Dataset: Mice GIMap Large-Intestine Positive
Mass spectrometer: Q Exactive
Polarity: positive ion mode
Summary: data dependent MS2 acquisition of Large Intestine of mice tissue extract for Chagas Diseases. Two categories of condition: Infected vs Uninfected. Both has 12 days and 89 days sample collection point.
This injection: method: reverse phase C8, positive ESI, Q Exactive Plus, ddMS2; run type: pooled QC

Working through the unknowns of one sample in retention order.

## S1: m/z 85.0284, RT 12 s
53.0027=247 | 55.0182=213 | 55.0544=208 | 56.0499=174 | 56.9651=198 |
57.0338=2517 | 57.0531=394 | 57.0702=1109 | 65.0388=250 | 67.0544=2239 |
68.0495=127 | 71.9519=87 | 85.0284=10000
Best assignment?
The ion is C4H5O2+. May be an in-source fragment.

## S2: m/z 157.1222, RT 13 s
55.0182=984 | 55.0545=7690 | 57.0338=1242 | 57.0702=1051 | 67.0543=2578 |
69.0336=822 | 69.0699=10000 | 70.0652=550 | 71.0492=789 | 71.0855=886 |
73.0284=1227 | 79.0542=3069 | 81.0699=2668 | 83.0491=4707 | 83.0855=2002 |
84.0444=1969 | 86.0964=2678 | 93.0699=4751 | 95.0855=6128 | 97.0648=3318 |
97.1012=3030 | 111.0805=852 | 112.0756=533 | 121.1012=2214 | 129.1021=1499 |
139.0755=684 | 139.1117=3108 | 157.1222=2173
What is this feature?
Neutral losses: H2O to 139.1117, 2 H2O to 121.1012, C2H4O2 to 97.1012. Low-mass fragments fit 139.1117 C9H15O+, 129.1021 C6H13N2O+, 112.0756 C6H10NO+, 111.0805 C7H11O+, 97.1012 C7H13+, 97.0648 C6H9O+, 95.0855 C7H11+, 86.0964 C5H12N+, 84.0444 C4H6NO+, 83.0855 C6H11+, 83.0491 C5H7O+, 81.0699 C6H9+, 73.0284 C3H5O2+, 71.0855 C5H11+, 71.0492 C4H7O+, 69.0699 C5H9+, 69.0336 C4H5O+, 67.0543 C5H7+, 57.0702 C4H9+, 57.0338 C3H5O+, 55.0545 C4H7+, 55.0182 C3H3O+. Often a marker: 86.0964 (leucine or isoleucine immonium), 84.0444 (glutamate or glutamine fragment); isomers are possible. Formula: undetermined. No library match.

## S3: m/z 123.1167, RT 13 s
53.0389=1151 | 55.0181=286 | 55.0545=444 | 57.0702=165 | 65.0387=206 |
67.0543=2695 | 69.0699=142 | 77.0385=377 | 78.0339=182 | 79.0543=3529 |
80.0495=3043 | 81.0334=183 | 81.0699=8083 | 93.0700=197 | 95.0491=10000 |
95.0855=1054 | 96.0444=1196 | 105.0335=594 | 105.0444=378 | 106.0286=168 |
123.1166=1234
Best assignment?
The ion is C9H15+.
Fragment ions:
  m/z 53.0389 C4H5+
  m/z 55.0545 C4H7+
  m/z 67.0543 C5H7+
  m/z 79.0543 C6H7+
  m/z 81.0699 C6H9+
  m/z 95.0855 C7H11+
  m/z 123.1166 C9H15+ precursor

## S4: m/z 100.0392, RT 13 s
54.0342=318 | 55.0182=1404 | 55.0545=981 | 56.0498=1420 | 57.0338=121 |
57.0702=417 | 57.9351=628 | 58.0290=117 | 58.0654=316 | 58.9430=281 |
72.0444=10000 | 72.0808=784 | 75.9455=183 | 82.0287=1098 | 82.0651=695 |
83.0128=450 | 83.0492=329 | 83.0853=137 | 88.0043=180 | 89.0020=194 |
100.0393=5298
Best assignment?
Tentatively Succinimide, O=C1CCC(=O)N1 (C4H5NO2, [M+H]+).
Possible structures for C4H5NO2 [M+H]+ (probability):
  Succinimide, O=C1CCC(=O)N1: 56%
  5-iminooxolan-2-one, N=C1CCC(=O)O1: 12%
  not listed: 32%
Fragment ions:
  m/z 55.0182 C3H3O+
  m/z 56.0498 C3H6N+
  m/z 72.0444 C3H6NO+
  m/z 82.0287 C4H4NO+
  m/z 83.0128 C4H3O2+
  m/z 100.0393 C4H6NO2+ precursor

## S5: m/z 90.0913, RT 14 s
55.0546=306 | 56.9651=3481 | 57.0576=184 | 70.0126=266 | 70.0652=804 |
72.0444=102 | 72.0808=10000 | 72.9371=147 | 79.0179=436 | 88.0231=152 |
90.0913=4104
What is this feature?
Tentatively Dimethylethanolamine, CN(C)CCO or a related isomer (C4H11NO, [M+H]+). Class: Organonitrogen compounds.
Possible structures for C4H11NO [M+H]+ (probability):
  Dimethylethanolamine, CN(C)CCO: 49%
  not listed: 51%
Fragment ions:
  m/z 72.0808 C4H10N+
  m/z 90.0913 C4H12NO+ precursor

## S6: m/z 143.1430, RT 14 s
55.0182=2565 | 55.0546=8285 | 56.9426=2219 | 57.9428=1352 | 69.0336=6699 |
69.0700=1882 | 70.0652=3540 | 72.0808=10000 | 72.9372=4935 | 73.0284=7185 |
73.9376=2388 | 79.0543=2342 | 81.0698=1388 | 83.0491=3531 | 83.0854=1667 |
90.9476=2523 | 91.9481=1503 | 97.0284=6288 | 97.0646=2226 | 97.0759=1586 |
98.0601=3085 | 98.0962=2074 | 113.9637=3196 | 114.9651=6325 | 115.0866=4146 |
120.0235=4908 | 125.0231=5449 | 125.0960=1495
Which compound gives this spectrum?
Low-mass fragments fit 98.0962 C6H12N+, 83.0854 C6H11+, 72.0808 C4H10N+, 70.0652 C4H8N+, 69.0700 C5H9+, 55.0546 C4H7+. Often a marker: 70.0652 (proline immonium); isomers are possible. Formula: undetermined. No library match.

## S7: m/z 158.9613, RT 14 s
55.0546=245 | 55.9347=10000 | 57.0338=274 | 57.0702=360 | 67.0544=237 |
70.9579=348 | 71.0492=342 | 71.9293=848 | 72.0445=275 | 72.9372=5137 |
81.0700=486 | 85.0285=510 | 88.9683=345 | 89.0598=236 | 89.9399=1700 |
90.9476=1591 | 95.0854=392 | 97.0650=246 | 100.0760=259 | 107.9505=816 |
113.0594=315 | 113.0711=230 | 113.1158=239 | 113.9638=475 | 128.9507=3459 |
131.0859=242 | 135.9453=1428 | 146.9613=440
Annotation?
Probably not a sample metabolite as such: iron adduct ion, FeC3H5NO3+.

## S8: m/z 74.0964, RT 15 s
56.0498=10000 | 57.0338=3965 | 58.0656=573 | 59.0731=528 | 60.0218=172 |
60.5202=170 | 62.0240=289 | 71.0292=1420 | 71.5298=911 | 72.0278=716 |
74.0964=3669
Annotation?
Tentative composition C4H12N+. Much of the strong signal is not assigned to this ion.

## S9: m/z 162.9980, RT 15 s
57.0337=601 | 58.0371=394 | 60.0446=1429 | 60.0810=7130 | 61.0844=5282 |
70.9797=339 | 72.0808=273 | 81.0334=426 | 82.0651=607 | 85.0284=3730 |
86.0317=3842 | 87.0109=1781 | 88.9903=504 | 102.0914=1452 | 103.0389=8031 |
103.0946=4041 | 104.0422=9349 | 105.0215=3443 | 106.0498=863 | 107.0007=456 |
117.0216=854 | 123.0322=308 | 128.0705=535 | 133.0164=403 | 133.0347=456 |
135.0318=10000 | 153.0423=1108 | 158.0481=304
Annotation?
Reads as inorganic or metal-containing ion. This scan alone may not settle the call.

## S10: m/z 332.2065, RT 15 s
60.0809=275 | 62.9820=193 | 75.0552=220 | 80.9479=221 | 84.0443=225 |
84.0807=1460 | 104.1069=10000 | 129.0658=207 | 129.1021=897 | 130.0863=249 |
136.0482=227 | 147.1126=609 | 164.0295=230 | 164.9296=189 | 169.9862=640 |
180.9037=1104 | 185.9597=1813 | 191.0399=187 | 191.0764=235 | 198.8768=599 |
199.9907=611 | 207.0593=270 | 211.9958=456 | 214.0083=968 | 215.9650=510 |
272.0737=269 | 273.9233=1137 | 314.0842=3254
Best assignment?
Low-mass fragments fit 147.1126 C6H15N2O2+, 129.1021 C6H13N2O+, 104.1069 C5H14NO+, 84.0807 C5H10N+. Often a marker: 104.1069 (choline); isomers are possible. Formula: undetermined. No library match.

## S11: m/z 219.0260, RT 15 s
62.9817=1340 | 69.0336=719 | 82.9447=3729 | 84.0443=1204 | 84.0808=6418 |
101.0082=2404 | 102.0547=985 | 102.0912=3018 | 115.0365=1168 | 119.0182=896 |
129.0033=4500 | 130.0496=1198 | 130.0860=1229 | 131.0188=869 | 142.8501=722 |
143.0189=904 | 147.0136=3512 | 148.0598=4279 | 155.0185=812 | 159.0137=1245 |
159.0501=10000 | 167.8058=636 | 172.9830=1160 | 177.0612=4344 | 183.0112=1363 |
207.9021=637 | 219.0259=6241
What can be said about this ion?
Low-mass fragments fit 130.0496 C5H8NO3+, 102.0547 C4H8NO2+, 84.0443 C4H6NO+, 69.0336 C4H5O+. Formula: undetermined. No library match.

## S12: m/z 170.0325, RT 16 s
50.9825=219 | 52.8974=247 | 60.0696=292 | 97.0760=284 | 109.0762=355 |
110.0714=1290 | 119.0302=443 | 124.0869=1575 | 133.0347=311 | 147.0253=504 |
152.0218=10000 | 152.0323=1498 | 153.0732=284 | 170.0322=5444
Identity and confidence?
Likely Creatine, CN(CC(=O)O)C(=N)N (C4H9N3O2, [M+K]+). Class: Carboxylic acids and derivatives. Another ion of the same compound would help confirm this.
Fragment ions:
  m/z 152.0218 C4H7KN3O+
  m/z 170.0322 C4H9KN3O2+ precursor

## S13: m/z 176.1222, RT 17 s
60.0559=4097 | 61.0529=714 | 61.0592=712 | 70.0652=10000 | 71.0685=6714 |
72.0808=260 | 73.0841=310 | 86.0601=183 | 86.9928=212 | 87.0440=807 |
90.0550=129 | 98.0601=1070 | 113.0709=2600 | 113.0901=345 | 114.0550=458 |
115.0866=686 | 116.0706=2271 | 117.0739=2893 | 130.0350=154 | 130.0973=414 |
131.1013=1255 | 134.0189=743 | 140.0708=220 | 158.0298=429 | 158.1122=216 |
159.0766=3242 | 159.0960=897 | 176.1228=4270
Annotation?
Tentatively Arginine, NC(N)=NCCCC(N)C(=O)O (C6H14N4O2, [M+H]+). Class: Carboxylic acids and derivatives. What was isolated is the M+1 isotope of that ion.

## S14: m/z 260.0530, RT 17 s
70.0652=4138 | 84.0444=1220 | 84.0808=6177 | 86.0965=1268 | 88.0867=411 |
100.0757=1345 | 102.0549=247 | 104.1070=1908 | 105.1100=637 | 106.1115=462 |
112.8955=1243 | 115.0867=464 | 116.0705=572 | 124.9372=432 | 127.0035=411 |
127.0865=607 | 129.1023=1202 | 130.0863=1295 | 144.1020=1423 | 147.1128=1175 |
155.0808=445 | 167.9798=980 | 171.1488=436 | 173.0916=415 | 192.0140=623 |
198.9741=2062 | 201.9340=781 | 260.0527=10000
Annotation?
Tentative composition C6H15NO8P+. The call may need more than this one scan.
Possible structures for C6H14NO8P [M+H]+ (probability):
  glycero-3-phosphoserine, NC(COP(=O)(O)OCC(O)CO)C(=O)O: 46%
  not listed: 54%
Fragment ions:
  m/z 70.0652 C4H8N+
  m/z 84.0444 C4H6NO+
  m/z 84.0808 C5H10N+
  m/z 86.0965 C5H12N+
  m/z 100.0757 C5H10NO+
  m/z 104.1070 C5H14NO+
  m/z 116.0705 C5H10NO2+
  m/z 127.0035 C5H3O4+
  m/z 130.0863 C6H12NO2+
  m/z 260.0527 C6H15NO8P+ precursor

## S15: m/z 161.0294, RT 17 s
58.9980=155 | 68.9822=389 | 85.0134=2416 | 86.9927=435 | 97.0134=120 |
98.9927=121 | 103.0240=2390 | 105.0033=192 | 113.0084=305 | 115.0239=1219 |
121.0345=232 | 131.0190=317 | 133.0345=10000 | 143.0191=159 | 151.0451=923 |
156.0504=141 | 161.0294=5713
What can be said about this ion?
Probably not a sample metabolite as such: magnesium adduct ion, MgC4H9O5+.

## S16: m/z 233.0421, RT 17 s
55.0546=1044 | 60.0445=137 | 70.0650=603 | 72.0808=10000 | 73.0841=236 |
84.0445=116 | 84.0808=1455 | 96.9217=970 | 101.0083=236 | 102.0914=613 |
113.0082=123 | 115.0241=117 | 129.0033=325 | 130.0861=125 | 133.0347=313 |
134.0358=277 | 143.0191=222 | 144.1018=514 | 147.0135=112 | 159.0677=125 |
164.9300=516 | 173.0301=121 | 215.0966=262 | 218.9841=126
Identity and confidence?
Low-mass fragments fit 84.0808 C5H10N+, 72.0808 C4H10N+, 70.0650 C4H8N+, 55.0546 C4H7+. Formula: undetermined. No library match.

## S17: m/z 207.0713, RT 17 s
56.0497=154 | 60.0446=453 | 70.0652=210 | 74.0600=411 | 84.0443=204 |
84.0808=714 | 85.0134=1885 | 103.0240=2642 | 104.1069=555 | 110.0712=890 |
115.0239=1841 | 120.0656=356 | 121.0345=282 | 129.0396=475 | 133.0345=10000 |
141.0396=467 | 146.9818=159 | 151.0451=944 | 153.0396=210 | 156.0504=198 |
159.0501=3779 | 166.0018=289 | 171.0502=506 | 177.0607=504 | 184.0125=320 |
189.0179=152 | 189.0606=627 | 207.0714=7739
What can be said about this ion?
Formula: undetermined. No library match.

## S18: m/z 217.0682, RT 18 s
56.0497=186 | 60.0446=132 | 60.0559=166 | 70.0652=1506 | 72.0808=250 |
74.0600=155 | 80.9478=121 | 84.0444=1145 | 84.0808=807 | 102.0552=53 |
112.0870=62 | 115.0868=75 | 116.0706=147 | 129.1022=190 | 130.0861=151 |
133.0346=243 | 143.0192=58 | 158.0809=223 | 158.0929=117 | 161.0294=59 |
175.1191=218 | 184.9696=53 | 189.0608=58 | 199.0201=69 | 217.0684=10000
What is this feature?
Low-mass fragments fit 84.0444 C4H6NO+, 74.0600 C3H8NO+, 70.0652 C4H8N+, 60.0446 C2H6NO+, 56.0497 C3H6N+. Often a marker: 84.0444 (glutamate or glutamine fragment), 70.0652 (proline immonium); isomers are possible. Formula: undetermined. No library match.

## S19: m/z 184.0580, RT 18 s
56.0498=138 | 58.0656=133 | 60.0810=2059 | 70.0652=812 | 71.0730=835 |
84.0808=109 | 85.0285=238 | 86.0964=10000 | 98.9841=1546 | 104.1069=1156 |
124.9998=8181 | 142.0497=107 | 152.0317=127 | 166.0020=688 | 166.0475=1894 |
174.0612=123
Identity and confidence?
Tentative composition C6H11NNaO4+.
